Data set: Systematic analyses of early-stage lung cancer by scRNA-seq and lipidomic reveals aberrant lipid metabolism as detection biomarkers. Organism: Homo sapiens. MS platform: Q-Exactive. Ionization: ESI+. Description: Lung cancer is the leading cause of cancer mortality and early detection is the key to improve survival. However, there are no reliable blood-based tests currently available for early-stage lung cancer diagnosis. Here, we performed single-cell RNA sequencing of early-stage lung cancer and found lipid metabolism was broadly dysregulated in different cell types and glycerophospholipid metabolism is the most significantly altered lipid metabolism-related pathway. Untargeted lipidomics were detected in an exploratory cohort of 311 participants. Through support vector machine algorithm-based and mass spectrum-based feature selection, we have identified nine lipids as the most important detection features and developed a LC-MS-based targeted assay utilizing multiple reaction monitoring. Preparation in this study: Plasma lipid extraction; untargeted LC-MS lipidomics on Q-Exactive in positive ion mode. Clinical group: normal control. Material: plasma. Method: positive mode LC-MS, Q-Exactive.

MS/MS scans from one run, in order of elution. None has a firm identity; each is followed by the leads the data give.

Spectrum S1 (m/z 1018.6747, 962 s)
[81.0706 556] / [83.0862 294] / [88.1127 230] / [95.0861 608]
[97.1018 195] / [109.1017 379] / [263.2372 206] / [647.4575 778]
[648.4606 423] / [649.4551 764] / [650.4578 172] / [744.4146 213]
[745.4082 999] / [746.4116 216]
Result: Low-mass fragments fit 109.1017 C8H13+, 95.0861 C7H11+, 88.1127 C5H14N+, 83.0862 C6H11+, 81.0706 C6H9+. No confident formula. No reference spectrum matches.

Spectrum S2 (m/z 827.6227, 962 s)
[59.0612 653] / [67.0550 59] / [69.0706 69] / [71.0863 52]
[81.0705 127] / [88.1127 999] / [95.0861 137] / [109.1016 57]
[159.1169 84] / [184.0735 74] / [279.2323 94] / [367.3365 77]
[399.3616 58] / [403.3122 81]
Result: Low-mass fragments fit 95.0861 C7H11+, 88.1127 C5H14N+, 81.0705 C6H9+, 69.0706 C5H9+, 59.0612 C2H7N2+. No confident formula. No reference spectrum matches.

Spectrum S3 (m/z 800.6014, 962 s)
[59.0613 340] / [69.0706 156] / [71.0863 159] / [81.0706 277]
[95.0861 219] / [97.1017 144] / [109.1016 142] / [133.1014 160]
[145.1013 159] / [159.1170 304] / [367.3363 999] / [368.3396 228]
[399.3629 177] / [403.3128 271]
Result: Low-mass fragments fit 133.1014 C10H13+, 95.0861 C7H11+, 81.0706 C6H9+, 71.0863 C5H11+, 59.0613 C2H7N2+. No confident formula. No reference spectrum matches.
